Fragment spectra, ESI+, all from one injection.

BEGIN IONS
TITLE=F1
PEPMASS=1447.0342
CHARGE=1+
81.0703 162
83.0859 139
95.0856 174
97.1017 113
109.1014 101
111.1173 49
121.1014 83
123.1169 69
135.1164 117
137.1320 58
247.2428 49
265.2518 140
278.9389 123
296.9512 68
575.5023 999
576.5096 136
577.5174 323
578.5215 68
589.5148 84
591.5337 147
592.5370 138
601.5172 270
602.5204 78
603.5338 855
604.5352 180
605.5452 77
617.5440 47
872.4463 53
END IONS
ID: Ion formula probably C79H150NO17P2+. Some main peaks are unassigned, so the spectrum may be mixed. RT = 17.4 min Collision energy 25.

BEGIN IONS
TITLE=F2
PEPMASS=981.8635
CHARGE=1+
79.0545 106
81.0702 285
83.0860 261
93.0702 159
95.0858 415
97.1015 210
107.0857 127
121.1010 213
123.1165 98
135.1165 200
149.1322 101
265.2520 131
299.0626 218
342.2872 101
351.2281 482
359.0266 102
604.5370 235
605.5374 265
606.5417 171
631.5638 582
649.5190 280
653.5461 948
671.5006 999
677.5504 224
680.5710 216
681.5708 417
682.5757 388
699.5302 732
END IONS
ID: Low-mass fragments fit 149.1322 C11H17+, 135.1165 C10H15+, 123.1165 C9H15+, 121.1010 C9H13+, 107.0857 C8H11+, 97.1015 C7H13+, 95.0858 C7H11+, 93.0702 C7H9+, 83.0860 C6H11+, 81.0702 C6H9+, 79.0545 C6H7+. No formula scored well. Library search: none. RT = 17.4 min Collision energy 25.

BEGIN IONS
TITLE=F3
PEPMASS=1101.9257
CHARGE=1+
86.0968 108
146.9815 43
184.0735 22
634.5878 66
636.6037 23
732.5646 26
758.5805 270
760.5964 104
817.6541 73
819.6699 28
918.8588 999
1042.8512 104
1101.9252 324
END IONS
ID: Ion formula probably C65H127N2NaO7P+. This ion alone may not settle the call. RT = 17.4 min Collision energy 25.

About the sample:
Source: Homo sapiens
MS platform: ABI Sciex 6600 TripleTOF
Strain: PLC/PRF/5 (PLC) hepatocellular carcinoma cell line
Material: Cultured cells
Genotype: wild type
Run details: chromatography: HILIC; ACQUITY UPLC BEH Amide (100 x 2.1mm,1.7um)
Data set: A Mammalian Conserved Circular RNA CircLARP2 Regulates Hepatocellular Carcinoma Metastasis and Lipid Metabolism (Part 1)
